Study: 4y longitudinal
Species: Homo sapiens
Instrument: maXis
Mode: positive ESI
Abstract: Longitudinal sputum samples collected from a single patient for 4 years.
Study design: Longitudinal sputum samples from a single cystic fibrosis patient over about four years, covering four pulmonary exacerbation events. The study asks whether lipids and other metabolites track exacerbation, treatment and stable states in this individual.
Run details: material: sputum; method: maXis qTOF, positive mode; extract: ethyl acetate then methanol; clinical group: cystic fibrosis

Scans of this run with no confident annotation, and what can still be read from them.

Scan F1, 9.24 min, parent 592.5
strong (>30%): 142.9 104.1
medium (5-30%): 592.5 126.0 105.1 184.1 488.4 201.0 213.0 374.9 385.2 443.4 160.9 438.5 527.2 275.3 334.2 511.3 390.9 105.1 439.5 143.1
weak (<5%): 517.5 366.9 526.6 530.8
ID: Composition C32H67NO6P+; not identified further. A better scan would help confirm this.

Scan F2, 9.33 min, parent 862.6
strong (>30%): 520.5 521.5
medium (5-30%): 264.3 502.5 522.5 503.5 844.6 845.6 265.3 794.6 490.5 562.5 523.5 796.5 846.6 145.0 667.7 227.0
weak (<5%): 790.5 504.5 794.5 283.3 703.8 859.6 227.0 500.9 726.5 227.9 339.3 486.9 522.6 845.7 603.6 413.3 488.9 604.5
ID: Composition C46H88NO13+; not identified further. A better scan would help confirm this.

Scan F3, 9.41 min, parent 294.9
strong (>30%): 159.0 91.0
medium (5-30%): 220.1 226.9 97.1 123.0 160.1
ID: Reads as salt cluster ion (C4O4F6Na3+).

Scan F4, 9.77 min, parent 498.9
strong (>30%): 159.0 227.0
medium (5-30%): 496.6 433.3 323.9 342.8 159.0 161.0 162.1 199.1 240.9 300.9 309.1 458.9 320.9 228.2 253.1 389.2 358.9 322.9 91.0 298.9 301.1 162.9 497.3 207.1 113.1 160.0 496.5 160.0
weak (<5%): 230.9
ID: Likely inorganic or metal-containing ion.

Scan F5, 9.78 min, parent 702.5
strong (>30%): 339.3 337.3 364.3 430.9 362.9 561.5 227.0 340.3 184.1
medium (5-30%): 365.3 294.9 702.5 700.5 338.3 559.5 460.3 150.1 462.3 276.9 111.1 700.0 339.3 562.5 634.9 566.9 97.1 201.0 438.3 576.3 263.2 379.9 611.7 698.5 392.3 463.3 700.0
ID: Main product ions: 561.5 C37H69O3+, 184.1 C5H15NO4P+. Tentative composition C39H77NO7P+.

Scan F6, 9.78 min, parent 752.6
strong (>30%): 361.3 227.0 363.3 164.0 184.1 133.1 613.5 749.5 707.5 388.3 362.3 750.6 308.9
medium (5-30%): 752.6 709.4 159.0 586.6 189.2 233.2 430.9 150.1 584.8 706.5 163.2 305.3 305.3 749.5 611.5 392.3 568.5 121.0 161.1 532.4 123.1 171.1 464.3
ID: Fragment formulas: 363.3 C23H39O3+, 361.3 C23H37O3+, 164.0 C4H7NO4P+. Tentative composition C43H79NO7P+.

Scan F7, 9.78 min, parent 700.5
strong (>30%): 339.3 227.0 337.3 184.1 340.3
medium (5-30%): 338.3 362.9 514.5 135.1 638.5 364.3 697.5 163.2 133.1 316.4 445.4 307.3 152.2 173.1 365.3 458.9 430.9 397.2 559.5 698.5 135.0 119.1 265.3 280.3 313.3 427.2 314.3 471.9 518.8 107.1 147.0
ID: Fragments: 338.3 C24H36N+, 184.1 C12H10NO+. Tentative composition C39H75NO7P+.

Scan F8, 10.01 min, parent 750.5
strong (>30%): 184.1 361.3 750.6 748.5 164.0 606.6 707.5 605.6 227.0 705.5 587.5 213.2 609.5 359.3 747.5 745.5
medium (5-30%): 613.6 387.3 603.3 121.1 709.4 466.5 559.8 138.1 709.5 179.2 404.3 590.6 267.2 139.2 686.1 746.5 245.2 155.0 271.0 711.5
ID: Tentative composition C43H77NO7P+. A better scan would help confirm this.
